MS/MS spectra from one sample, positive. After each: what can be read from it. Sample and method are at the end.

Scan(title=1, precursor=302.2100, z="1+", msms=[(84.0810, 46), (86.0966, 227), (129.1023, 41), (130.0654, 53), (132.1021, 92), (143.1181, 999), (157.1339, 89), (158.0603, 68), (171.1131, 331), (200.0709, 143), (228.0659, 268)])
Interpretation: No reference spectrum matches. Formula: undetermined. Fragments with one fitting formula: 132.1021 C6H14NO2+, 130.0654 C9H8N+, 86.0966 C5H12N+. tR 3.4 min.

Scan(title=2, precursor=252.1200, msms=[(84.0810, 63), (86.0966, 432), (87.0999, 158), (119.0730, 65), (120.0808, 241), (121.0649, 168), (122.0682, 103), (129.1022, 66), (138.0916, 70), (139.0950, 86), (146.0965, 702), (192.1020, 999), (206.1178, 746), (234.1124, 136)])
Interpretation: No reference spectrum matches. Formula: undetermined. Fragments with one fitting formula: 138.0916 C8H12NO+, 86.0966 C5H12N+, 84.0810 C5H10N+. tR 3.7 min.

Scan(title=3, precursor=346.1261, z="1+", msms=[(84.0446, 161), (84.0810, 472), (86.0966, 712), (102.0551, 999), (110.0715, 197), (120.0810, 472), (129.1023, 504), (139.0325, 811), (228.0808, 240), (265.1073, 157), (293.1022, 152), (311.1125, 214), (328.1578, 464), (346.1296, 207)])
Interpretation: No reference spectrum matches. Candidate ion formulas, none certain: C14H24N3O3S2+, score 0.11. Fragments with one fitting formula: 129.1023 C6H13N2O+, 120.0810 C8H10N+, 110.0715 C5H8N3+, 102.0551 C4H8NO2+, 86.0966 C5H12N+, 84.0810 C5H10N+, 84.0446 C4H6NO+. tR 3.6 min.

Scan(title=4, precursor=662.3525, z="1+", msms=[(84.0809, 470, "C5H10N+"), (86.0966, 999, "C5H12N+"), (120.0810, 321, "C8H10N+"), (129.1024, 895, "C6H13N2O+"), (182.1290, 285, "C9H16N3O+"), (183.1133, 273, "C9H15N2O2+"), (200.1398, 295, "C9H18N3O2+"), (228.1351, 283, "C10H18N3O3+"), (267.1459, 321, "C12H19N4O3+"), (279.1342, 759), (285.1559, 401), (339.2038, 240, "C16H27N4O4+"), (366.2137, 239), (384.2262, 316)])
Interpretation: Ion C31H48N7O9+, likely [M+H]+ of C31H47N7O9; structure open. Estimated probability 0.83. tR 4.1 min.
Ranked candidates for C31H47N7O9 [M+H]+: CC(C)C(NC(=O)C(N)CCC(N)=O)C(=O)NCC(=O)NC(C(=O)N1CCCC1C(=O)NC(Cc1ccc(O)cc1)C(=O)O)C(C)C (in silico), p=0.19 | other, p=0.81

Scan(title=5, precursor=359.2295, z="1+", msms=[(84.0809, 69, "C5H10N+"), (86.0966, 999, "C5H12N+"), (87.0554, 50, "C3H7N2O+"), (120.0809, 68, "C8H10N+"), (129.1023, 92, "C6H13N2O+"), (132.1020, 70, "C6H14NO2+"), (141.1022, 132, "C7H13N2O+"), (155.1180, 212, "C8H15N2O+"), (159.0919, 82, "C10H11N2+"), (183.1130, 200, "C9H15N2O2+"), (200.1395, 841, "C9H18N3O2+"), (228.1346, 203, "C10H18N3O3+"), (246.1445, 45, "C10H20N3O4+"), (325.1759, 42)])
Interpretation: Tentatively Asn-Leu-Ile, CCC(C)C(NC(=O)C(CC(C)C)NC(=O)C(N)CC(N)=O)C(=O)O or a related isomer (C16H30N4O5, [M+H]+). Likely class: Polypeptides. Estimated probability 0.52. tR 4.0 min.

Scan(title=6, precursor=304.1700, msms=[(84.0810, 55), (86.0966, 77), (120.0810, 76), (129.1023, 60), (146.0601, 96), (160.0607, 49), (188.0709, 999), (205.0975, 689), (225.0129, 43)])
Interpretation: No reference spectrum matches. Formula: undetermined. Fragments with one fitting formula: 129.1023 C6H13N2O+, 120.0810 C8H10N+, 86.0966 C5H12N+, 84.0810 C5H10N+. tR 3.8 min.

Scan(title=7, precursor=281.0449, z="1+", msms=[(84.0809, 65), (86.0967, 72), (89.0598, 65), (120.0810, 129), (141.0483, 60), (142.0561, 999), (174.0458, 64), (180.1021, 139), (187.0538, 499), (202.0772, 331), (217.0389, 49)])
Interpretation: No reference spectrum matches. Formula: undetermined. Fragments with one fitting formula: 120.0810 C8H10N+, 89.0598 C4H9O2+, 86.0967 C5H12N+, 84.0809 C5H10N+. tR 3.9 min.

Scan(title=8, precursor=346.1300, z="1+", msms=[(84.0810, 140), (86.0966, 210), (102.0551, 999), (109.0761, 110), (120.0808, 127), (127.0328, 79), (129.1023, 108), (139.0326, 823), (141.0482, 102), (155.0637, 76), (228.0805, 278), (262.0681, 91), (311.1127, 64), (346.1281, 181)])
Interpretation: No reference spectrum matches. Formula: undetermined. Fragments with one fitting formula: 129.1023 C6H13N2O+, 120.0808 C8H10N+, 109.0761 C6H9N2+, 102.0551 C4H8NO2+, 86.0966 C5H12N+, 84.0810 C5H10N+. tR 3.7 min.

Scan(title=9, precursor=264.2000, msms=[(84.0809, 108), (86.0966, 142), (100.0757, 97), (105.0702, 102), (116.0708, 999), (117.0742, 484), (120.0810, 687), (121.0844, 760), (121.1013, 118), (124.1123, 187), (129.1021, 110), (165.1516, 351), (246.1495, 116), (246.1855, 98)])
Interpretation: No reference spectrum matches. Formula: undetermined. Fragments with one fitting formula: 86.0966 C5H12N+. tR 3.4 min.

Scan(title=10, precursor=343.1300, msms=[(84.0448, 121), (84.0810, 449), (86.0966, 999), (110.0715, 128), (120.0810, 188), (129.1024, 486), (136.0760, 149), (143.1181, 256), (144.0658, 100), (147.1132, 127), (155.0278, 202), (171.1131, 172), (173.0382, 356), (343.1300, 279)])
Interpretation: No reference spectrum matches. Candidate ion formulas, none certain: C18H19N2O5+, score 0.29. Fragments with one fitting formula: 171.1131 C8H15N2O2+, 147.1132 C6H15N2O2+, 144.0658 C6H10NO3+, 143.1181 C7H15N2O+, 136.0760 C8H10NO+, 129.1024 C6H13N2O+, 120.0810 C8H10N+, 110.0715 C5H8N3+, 86.0966 C5H12N+, 84.0810 C5H10N+, 84.0448 C4H6NO+. tR 3.5 min.

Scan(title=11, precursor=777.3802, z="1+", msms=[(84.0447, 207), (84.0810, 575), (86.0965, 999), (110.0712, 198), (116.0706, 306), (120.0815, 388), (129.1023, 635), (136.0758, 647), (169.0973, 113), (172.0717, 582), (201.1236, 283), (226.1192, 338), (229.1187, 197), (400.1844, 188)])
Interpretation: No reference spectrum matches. Formula: undetermined. Fragments with one fitting formula: 172.0717 C6H10N3O3+, 169.0973 C8H13N2O2+, 136.0758 C8H10NO+, 129.1023 C6H13N2O+, 120.0815 C8H10N+, 116.0706 C5H10NO2+, 110.0712 C5H8N3+, 86.0965 C5H12N+, 84.0810 C5H10N+, 84.0447 C4H6NO+. tR 4.0 min.

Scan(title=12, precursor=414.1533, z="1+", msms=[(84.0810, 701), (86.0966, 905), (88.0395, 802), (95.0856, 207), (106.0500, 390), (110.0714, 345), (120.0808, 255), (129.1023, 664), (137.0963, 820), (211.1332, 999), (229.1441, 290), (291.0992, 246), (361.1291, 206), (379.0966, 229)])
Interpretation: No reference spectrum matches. Formula: undetermined. Fragments with one fitting formula: 137.0963 C9H13O+, 129.1023 C6H13N2O+, 120.0808 C8H10N+, 110.0714 C5H8N3+, 106.0500 C3H8NO3+, 95.0856 C7H11+, 88.0395 C3H6NO2+, 86.0966 C5H12N+, 84.0810 C5H10N+. tR 3.4 min.

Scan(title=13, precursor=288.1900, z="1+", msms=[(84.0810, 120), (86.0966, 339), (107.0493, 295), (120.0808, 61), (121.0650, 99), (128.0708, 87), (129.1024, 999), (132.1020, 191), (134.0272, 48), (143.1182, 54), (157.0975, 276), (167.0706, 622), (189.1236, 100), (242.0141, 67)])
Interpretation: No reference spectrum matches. Formula: undetermined. Fragments with one fitting formula: 132.1020 C6H14NO2+, 129.1024 C6H13N2O+, 128.0708 C6H10NO2+, 86.0966 C5H12N+, 84.0810 C5H10N+. tR 3.4 min.

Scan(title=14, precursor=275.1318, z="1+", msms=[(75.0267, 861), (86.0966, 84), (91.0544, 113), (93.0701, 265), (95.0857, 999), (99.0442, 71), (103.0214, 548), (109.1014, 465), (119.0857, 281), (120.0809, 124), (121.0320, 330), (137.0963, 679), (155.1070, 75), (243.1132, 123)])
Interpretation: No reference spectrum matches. Candidate ion formulas, none certain: C13H23O4S+, score 0.52. If right, neutral C13H22O4S, [M+H]+. Assuming C13H23O4S+: fragment formulas: 155.1070 C9H15O2+, 137.0963 C9H13O+, 121.0320 C4H9O2S+, 119.0857 C9H11+, 109.1014 C8H13+, 103.0214 C4H7OS+, 99.0442 C5H7O2+, 95.0857 C7H11+, 93.0701 C7H9+, 91.0544 C7H7+, 75.0267 C3H7S+. tR 3.4 min.

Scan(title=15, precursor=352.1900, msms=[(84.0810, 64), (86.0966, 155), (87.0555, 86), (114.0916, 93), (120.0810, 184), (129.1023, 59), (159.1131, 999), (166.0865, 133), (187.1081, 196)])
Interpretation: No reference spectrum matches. Candidate ion formulas, none certain: C14H30N3O5S+, score 0.62. If right, neutral C14H29N3O5S, [M+H]+. Assuming C14H30N3O5S+: assigned ions: 187.1081 C8H15N2O3+, 166.0865 C9H12NO2+, 159.1131 C7H15N2O2+, 129.1023 C6H13N2O+, 120.0810 C8H10N+, 114.0916 C6H12NO+, 87.0555 C3H7N2O+, 86.0966 C5H12N+, 84.0810 C5H10N+. tR 3.9 min.

Scan(title=16, precursor=318.1918, z="1+", msms=[(83.0858, 273, "C6H11+"), (84.0810, 282, "C5H10N+"), (85.0286, 861, "C4H5O2+"), (86.0966, 613, "C5H12N+"), (111.0807, 218, "C7H11O+"), (120.0810, 481, "C8H10N+"), (129.1024, 230), (139.0756, 180, "C8H11O2+"), (157.0863, 494, "C8H13O3+"), (159.1127, 120), (175.0969, 999, "C8H15O4+"), (187.1079, 113), (219.1344, 165), (259.1178, 416, "C12H19O6+ (loss of C3H9N)")])
Interpretation: Ion C15H28NO6+, likely [M+H]+ of C15H27NO6; structure open. A better scan would help confirm this. Estimated probability 0.74. tR 3.5 min.

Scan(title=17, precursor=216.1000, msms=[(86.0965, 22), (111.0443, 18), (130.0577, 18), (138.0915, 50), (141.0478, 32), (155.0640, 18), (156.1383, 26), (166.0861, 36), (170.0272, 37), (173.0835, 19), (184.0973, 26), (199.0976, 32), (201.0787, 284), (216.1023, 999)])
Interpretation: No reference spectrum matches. Formula: undetermined. Fragments with one fitting formula: 138.0915 C8H12NO+, 111.0443 C6H7O2+, 86.0965 C5H12N+. tR 3.4 min.

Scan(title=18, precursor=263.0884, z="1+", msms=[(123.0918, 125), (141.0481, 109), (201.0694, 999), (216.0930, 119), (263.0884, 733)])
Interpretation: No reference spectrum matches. Candidate ion formulas, none certain: C10H19N2O2S2+, score 0.79. Assuming C10H19N2O2S2+: main product ions: 201.0694 C8H13N2O2S+, 141.0481 C6H9N2S+, 123.0918 C7H11N2+. tR 4.1 min.

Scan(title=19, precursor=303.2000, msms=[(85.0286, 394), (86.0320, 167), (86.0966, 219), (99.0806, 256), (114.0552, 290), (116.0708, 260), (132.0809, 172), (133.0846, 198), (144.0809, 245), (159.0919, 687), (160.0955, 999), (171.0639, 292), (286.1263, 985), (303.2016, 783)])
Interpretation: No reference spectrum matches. Formula: undetermined. Fragments with one fitting formula: 99.0806 C6H11O+, 86.0966 C5H12N+, 85.0286 C4H5O2+. tR 3.9 min.

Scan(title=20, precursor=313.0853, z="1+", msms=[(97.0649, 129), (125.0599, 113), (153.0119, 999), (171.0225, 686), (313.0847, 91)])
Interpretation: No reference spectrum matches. Candidate ion formulas, none certain: C13H17N2O5S+, score 0.85. If right, neutral C13H16N2O5S, [M+H]+. Assuming C13H17N2O5S+: assigned ions: 171.0225 C6H7N2O2S+, 153.0119 C6H5N2OS+, 125.0599 C7H9O2+, 97.0649 C6H9O+. tR 3.8 min.

Scan(title=21, precursor=366.2037, z="1+", msms=[(84.0445, 68, "C4H6NO+"), (84.0810, 139, "C5H10N+"), (86.0966, 400, "C5H12N+"), (101.0711, 147, "C4H9N2O+"), (110.0713, 64, "C5H8N3+"), (120.0810, 159, "C8H10N+"), (128.1073, 71, "C7H14NO+"), (129.1024, 157, "C6H13N2O+"), (166.0863, 88, "C9H12NO2+"), (173.1287, 999, "C8H17N2O2+"), (201.1235, 247, "C9H17N2O3+")])
Interpretation: Tentatively Ser-Leu-Phe, CC(C)CC(NC(=O)C(N)CO)C(=O)NC(Cc1ccccc1)C(=O)O or a related isomer (C18H27N3O5, [M+H]+). Likely class: Polypeptides. Estimated probability 0.52. tR 3.8 min.
Ranked candidates for C18H27N3O5 [M+H]+: Ser-Leu-Phe, CC(C)CC(NC(=O)C(N)CO)C(=O)NC(Cc1ccccc1)C(=O)O, p=0.13 | Ser-Ile-Phe, CCC(C)C(NC(=O)C(N)CO)C(=O)NC(Cc1ccccc1)C(=O)O, p=0.07 | other, p=0.80

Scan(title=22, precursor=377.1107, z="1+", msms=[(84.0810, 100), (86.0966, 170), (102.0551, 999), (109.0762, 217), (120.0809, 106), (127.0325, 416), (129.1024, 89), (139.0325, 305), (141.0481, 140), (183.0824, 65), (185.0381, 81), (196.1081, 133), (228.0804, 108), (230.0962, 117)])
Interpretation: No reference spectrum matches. Candidate ion formulas, none certain: C17H21N4O2S2+, score 0.54. If right, neutral C17H20N4O2S2, [M+H]+. Assuming C17H21N4O2S2+: peaks explained: 230.0962 C9H16N3O2S+, 228.0804 C9H14N3O2S+, 196.1081 C9H14N3O2+, 141.0481 C6H9N2S+, 139.0325 C6H7N2S+, 129.1024 C6H13N2O+, 127.0325 C5H7N2S+, 120.0809 C8H10N+, 109.0762 C6H9N2+, 102.0551 C4H8NO2+, 86.0966 C5H12N+, 84.0810 C5H10N+. tR 4.0 min.

Scan(title=23, precursor=716.4201, z="1+", msms=[(84.0446, 200, "C4H6NO+"), (84.0809, 301, "C5H10N+"), (86.0967, 999, "C5H12N+"), (110.0714, 143, "C5H8N3+"), (129.1024, 467, "C6H13N2O+"), (171.1495, 406, "C9H19N2O+"), (199.1443, 480, "C10H19N2O2+"), (201.1236, 155, "C9H17N2O3+"), (247.1288, 138, "C10H19N2O5+"), (254.1504, 179, "C12H20N3O3+"), (339.2026, 332), (452.2863, 261), (470.3002, 179, "C24H42N2O7+•"), (716.4153, 229, "C32H58N7O11+ (precursor)")])
Interpretation: Ion formula probably C32H58N7O11+. Estimated probability 0.59. tR 4.1 min.
Ranked candidates for C32H57N7O11 [M+H]+: CC(=O)NC(C(=O)NC(CCCCN)C(=O)NC(CCC(=O)O)C(=O)NC(CO)C(=O)NC(CC(C)C)C(=O)NC(C(=O)O)C(C)C)C(C)C, p=0.06 | CC(C)CC(N)C(=O)NC(C(=O)NC(CC(C)C)C(=O)NC(CC(=O)O)C(=O)NC(CCC(=O)O)C(=O)NC(CCCCN)C(=O)O)C(C)C, p=0.05 | CCC(C)C(NC(=O)C(CCCCN)NC(=O)C(N)CCC(=O)O)C(=O)NC(C(=O)NC(C(=O)NC(CCC(=O)O)C(=O)O)C(C)C)C(C)C (in silico), p=0.05 | other, p=0.84

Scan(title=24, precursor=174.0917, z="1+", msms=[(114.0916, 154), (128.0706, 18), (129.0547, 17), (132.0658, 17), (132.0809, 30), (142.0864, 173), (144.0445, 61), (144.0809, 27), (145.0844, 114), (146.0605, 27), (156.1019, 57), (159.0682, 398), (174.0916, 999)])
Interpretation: Ion C11H12NO+, likely [M+H]+ of C11H11NO; structure open. tR 3.5 min.

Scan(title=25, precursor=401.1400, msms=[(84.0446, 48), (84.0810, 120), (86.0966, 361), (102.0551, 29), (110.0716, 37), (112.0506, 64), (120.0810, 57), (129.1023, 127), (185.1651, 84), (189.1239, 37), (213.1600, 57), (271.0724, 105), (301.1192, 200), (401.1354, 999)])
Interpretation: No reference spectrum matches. Formula: undetermined. Fragments with one fitting formula: 129.1023 C6H13N2O+, 120.0810 C8H10N+, 112.0506 C4H6N3O+, 102.0551 C4H8NO2+, 86.0966 C5H12N+, 84.0810 C5H10N+, 84.0446 C4H6NO+. tR 3.7 min.

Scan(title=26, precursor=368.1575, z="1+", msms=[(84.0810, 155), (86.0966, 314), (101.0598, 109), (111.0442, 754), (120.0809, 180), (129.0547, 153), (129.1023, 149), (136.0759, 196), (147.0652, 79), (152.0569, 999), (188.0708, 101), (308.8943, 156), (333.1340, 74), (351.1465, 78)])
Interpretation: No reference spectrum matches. Formula: undetermined. Fragments with one fitting formula: 136.0759 C8H10NO+, 129.1023 C6H13N2O+, 129.0547 C6H9O3+, 120.0809 C8H10N+, 111.0442 C6H7O2+, 101.0598 C5H9O2+, 86.0966 C5H12N+, 84.0810 C5H10N+. tR 4.1 min.

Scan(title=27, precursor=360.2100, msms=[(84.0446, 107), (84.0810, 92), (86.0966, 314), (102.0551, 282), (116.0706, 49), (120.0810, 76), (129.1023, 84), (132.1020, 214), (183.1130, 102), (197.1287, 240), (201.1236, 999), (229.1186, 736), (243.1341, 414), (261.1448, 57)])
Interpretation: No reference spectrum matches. Formula: undetermined. Fragments with one fitting formula: 132.1020 C6H14NO2+, 129.1023 C6H13N2O+, 120.0810 C8H10N+, 102.0551 C4H8NO2+, 86.0966 C5H12N+, 84.0810 C5H10N+, 84.0446 C4H6NO+. tR 3.6 min.

Scan(title=28, precursor=249.0900, msms=[(78.0374, 162, "C2H8NS+"), (101.0236, 232, "C4H5O3+"), (102.0373, 269, "C4H8NS+"), (120.0480, 199, "C4H10NOS+"), (131.0638, 210, "C5H11N2S+"), (132.0480, 195, "C5H10NOS+"), (142.0562, 341), (148.0756, 159, "C9H10NO+"), (149.0746, 606, "C5H13N2OS+"), (154.0503, 310, "C7H8NO3+ (loss of C2H9NOS)"), (172.0608, 181, "C7H10NO4+ (loss of C2H7NS)"), (178.0536, 216, "C6H12NO3S+ (loss of C3H5NO)"), (231.1490, 337), (249.0910, 999, "C9H17N2O4S+ (precursor)")])
Interpretation: Ion C9H17N2O4S+, likely [M+H]+ of C9H16N2O4S; structure open. Estimated probability 0.77. tR 3.7 min.

Scan(title=29, precursor=165.0900, msms=[(78.9674, 64), (91.0544, 164, "C7H7+ (loss of C3H6O2)"), (93.0700, 49, "C7H9+ (loss of C3H4O2)"), (105.0700, 106, "C8H9+ (loss of C2H4O2)"), (109.0648, 44, "C7H9O+ (loss of C3H4O)"), (109.1012, 40, "C8H13+ (loss of C2O2)"), (119.0857, 473, "C9H11+ (loss of CH2O2)"), (123.0805, 62, "C8H11O+ (loss of C2H2O)"), (137.0599, 61, "C8H9O2+ (loss of C2H4)"), (137.0964, 87, "C9H13O+ (loss of CO)"), (147.0806, 999, "C10H11O+ (loss of H2O)"), (165.0911, 443, "C10H13O2+ (precursor)")])
Interpretation: Ion C10H13O2+, likely [M+H]+ of C10H12O2; structure open. Estimated probability 0.72. tR 4.2 min.
Ranked candidates for C10H12O2 [M+H]+: 3,5-dimethyl-7,7a-dihydro-6H-1-benzofuran-2-one, CC1=CC2=C(C)C(=O)OC2CC1, p=0.05 | 3,3-dimethyl-4,5-dihydro-2-benzofuran-1-one, CC1(C)OC(=O)C2=C1CCC=C2, p=0.05 | other, p=0.90

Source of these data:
Source given for the study: environmental samples
Mass spectrometer: Q Exactive
Preparation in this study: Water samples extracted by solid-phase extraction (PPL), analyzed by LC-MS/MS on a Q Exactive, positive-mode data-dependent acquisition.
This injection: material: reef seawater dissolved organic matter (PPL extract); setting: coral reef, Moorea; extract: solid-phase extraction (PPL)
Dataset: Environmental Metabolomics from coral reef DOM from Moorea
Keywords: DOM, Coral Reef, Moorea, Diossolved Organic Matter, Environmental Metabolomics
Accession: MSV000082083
